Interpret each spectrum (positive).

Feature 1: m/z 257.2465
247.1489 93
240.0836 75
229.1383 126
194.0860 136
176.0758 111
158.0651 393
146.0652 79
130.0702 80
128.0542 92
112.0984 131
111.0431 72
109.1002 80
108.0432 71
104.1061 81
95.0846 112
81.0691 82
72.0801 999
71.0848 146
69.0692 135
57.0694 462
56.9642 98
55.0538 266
Likely formula C16H32O2 ([M+H]+, ion C16H33O2+). Much of the strong signal is not assigned to this ion. Retention time: 1.5 min.

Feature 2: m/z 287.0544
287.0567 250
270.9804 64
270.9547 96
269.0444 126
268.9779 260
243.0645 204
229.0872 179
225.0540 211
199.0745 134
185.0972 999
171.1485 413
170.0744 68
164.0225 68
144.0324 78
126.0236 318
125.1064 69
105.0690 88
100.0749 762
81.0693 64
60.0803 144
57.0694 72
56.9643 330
Precursor loses CO2 to 243.0645. By mass alone: 100.0749 C5H10NO+, 81.0693 C6H9+, 60.0803 C3H10N+, 57.0694 C4H9+. No confident formula. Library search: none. Retention time: 1.3 min.

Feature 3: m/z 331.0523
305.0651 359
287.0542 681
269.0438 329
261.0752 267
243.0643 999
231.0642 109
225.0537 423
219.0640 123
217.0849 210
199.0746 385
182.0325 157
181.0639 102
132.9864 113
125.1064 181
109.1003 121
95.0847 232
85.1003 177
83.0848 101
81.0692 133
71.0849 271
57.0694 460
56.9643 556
Composition C10H16KN2O8+; not identified further. This ion alone may not settle the call. Retention time: 1.3 min.

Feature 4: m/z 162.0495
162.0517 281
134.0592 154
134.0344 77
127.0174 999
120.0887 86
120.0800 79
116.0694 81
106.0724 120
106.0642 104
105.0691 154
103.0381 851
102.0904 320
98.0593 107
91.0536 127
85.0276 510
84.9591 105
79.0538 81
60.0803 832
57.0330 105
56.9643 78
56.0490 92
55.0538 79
By mass alone: 103.0381 C4H7O3+, 91.0536 C7H7+, 85.0276 C4H5O2+. Often a marker: 85.0276 (the acylcarnitine marker); isomers are possible. No confident formula. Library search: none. Retention time: 1.5 min.

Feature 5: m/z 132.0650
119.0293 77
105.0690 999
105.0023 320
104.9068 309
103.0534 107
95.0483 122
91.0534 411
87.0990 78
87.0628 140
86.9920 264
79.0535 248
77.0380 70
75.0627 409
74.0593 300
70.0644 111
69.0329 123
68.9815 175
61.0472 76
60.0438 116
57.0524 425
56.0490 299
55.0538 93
Composition C5H10NO3+; not identified further. This scan alone may not settle the call. Much of the strong signal is not assigned to this ion. Retention time: 1.3 min.

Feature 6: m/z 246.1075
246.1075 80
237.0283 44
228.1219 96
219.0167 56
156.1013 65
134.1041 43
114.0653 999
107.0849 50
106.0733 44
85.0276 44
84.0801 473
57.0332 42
Likely formula C9H15N3O5 ([M+H]+, ion C9H16N3O5+). Confidence 0.89. Retention time: 1.4 min.
Peak formulas, by exact mass: 57.0332: C3H5O+; 84.0801: C5H10N+; 85.0276: C4H5O2+; 107.0849: C8H11+; 114.0653: C4H8N3O+; 156.1013: C8H14NO2+ (CH2N2O3 lost); 246.1075: C9H16N3O5+ precursor

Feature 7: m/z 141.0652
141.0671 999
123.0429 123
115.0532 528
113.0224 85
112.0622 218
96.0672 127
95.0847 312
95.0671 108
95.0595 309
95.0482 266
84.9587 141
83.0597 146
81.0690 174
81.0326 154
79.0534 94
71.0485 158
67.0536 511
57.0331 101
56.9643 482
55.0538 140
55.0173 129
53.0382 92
Precursor loses CH2O2 to 95.0595. By mass alone: 95.0595 C5H7N2+, 95.0482 C6H7O+, 83.0597 C4H7N2+, 81.0326 C5H5O+, 79.0534 C6H7+, 71.0485 C4H7O+, 67.0536 C5H7+, 57.0331 C3H5O+, 55.0538 C4H7+, 55.0173 C3H3O+, 53.0382 C4H5+. No confident formula. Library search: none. Retention time: 1.4 min.

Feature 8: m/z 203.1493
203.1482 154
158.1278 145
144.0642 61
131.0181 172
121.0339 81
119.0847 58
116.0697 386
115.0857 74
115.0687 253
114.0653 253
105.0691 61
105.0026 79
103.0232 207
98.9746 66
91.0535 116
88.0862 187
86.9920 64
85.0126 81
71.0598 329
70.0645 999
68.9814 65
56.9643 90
Tentatively Symmetric dimethylarginine, CN=C(NC)NCCCC(N)C(=O)O (C8H18N4O2, [M+H]+). Likely class: Carboxylic acids and derivatives. Confidence 0.54. Retention time: 1.4 min.
Structure candidates for C8H18N4O2 [M+H]+, most likely first: Symmetric dimethylarginine, CN=C(NC)NCCCC(N)C(=O)O: 0.54; not listed: 0.46
Peak formulas, by exact mass: 70.0645: C4H8N+; 71.0598: C3H7N2+; 88.0862: C3H10N3+; 114.0653: C4H8N3O+ (C4H11NO lost); 115.0857: C5H11N2O+ (C3H8N2O lost); 116.0697: C5H10NO2+ (C3H9N3 lost); 158.1278: C7H16N3O+ (CH3NO lost); 203.1482: C8H19N4O2+ precursor

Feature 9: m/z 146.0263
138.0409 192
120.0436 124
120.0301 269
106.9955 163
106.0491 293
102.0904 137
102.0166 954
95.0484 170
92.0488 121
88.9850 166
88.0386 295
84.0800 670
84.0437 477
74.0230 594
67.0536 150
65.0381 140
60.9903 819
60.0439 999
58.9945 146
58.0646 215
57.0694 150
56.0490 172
Composition C5H8NO2S+; not identified further. This scan alone may not settle the call. Much of the strong signal is not assigned to this ion. Retention time: 1.5 min.

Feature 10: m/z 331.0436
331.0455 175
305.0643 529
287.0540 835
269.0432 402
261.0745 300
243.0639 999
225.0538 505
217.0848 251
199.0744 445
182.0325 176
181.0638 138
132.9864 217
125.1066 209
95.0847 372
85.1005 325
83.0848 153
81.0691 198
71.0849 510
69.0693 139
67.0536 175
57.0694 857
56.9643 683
Reads as metal adduct ion. Confidence 0.60. Retention time: 1.4 min.

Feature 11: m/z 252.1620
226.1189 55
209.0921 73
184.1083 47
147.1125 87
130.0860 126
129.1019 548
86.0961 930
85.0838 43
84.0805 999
By mass alone: 86.0961 C5H12N+. Often a marker: 86.0961 (leucine or isoleucine immonium); isomers are possible. No confident formula. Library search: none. Retention time: 1.4 min.

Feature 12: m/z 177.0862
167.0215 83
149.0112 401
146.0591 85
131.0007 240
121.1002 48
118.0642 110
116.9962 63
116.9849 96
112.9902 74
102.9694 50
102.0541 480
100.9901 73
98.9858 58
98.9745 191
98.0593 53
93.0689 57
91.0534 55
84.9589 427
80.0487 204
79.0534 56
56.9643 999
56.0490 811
Likely formula C6H12N2O4 ([M+H]+, ion C6H13N2O4+). Much of the strong signal is not assigned to this ion. Retention time: 1.4 min.

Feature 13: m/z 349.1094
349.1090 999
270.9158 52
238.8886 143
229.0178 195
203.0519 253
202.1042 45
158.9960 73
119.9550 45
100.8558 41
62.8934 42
Likely formula C12H22O10 ([M+Na]+, ion C12H22NaO10+). Confidence 0.71. Retention time: 1.5 min.
Structure candidates for C12H22O10 [M+Na]+, most likely first: Neohesperidose, CC1OC(OC2C(O)OC(CO)C(O)C2O)C(O)C(O)C1O: 0.29; not listed: 0.71
Peak formulas, by exact mass: 203.0519: C6H12NaO6+; 229.0178: C5H9O10+; 349.1090: C12H22NaO10+ precursor

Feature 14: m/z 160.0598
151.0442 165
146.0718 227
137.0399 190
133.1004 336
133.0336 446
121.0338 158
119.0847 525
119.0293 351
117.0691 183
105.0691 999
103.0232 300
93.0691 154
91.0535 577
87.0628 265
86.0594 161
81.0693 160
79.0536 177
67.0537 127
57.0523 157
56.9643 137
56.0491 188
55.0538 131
Composition C6H10NO4+; not identified further. This scan alone may not settle the call. Much of the strong signal is not assigned to this ion. Retention time: 1.3 min.

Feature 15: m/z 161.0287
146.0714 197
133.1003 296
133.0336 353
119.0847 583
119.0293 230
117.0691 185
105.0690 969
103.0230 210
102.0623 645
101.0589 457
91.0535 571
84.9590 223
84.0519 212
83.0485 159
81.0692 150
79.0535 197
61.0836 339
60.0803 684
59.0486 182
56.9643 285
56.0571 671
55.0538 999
Precursor loses CO to 133.0336. No confident formula. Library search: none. Retention time: 1.5 min.

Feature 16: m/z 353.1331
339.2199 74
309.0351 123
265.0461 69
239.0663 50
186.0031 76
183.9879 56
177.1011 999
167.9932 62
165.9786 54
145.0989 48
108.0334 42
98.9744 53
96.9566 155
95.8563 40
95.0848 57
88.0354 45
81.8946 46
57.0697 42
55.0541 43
Precursor loses C6H8O6 to 177.1011. By mass alone: 95.0848 C7H11+. No confident formula. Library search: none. Retention time: 1.4 min.

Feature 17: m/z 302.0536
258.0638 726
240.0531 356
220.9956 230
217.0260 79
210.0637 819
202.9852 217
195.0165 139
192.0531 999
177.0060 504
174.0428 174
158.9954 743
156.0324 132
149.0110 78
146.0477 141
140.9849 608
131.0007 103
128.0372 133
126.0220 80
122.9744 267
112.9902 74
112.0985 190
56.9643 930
Probably not a sample metabolite as such: calcium adduct ion, CaC10H16NO7+. Confidence 0.76. Retention time: 1.5 min.

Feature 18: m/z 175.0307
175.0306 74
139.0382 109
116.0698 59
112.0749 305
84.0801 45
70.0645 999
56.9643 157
No confident formula. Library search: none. Retention time: 1.3 min.

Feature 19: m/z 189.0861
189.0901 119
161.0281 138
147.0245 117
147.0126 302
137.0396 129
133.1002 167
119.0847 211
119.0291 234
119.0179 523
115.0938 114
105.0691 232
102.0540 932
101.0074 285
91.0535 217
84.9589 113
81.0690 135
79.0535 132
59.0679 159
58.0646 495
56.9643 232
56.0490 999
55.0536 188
Composition C7H13N2O4+; not identified further. This scan alone may not settle the call. Retention time: 1.5 min.

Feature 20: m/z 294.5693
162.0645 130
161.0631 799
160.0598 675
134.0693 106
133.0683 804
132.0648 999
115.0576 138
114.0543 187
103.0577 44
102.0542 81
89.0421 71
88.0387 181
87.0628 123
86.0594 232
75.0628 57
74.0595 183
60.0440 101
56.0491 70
By mass alone: 88.0387 C3H6NO2+, 86.0594 C4H8NO+, 74.0595 C3H8NO+, 60.0440 C2H6NO+, 56.0491 C3H6N+. No confident formula. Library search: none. Retention time: 1.3 min.

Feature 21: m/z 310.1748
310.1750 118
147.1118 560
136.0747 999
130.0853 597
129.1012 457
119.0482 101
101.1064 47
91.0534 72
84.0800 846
[M+H]+ of C15H23N3O4; a weak lead is tyrosyllysine, NCCCCC(NC(=O)C(N)Cc1ccc(O)cc1)C(=O)O or something close to it. Likely class: Carboxylic acids and derivatives. Confidence 0.53. Retention time: 1.6 min.
Structure candidates for C15H23N3O4 [M+H]+, most likely first: tyrosyllysine, NCCCCC(NC(=O)C(N)Cc1ccc(O)cc1)C(=O)O: 0.42; not listed: 0.58
Peak formulas, by exact mass: 84.0800: C5H10N+; 91.0534: C7H7+; 101.1064: C5H13N2+; 119.0482: C8H7O+; 129.1012: C6H13N2O+; 130.0853: C6H12NO2+; 136.0747: C8H10NO+; 147.1118: C6H15N2O2+; 310.1750: C15H24N3O4+ precursor

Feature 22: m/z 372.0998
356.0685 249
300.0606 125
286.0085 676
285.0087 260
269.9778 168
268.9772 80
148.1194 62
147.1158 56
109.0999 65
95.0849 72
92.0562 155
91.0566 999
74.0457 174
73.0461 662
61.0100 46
By mass alone: 147.1158 C11H15+, 109.0999 C8H13+, 95.0849 C7H11+. No confident formula. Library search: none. Retention time: 1.5 min.

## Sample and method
Source: Homo sapiens
Mass spectrometer: Orbitrap Fusion Lumos
Method: C18 HSS T3, positive mode
Extract: cold ethanol protein precipitation
Material: plasma (NIST RM 8231 suite)
Group: suite 3 material B
Title: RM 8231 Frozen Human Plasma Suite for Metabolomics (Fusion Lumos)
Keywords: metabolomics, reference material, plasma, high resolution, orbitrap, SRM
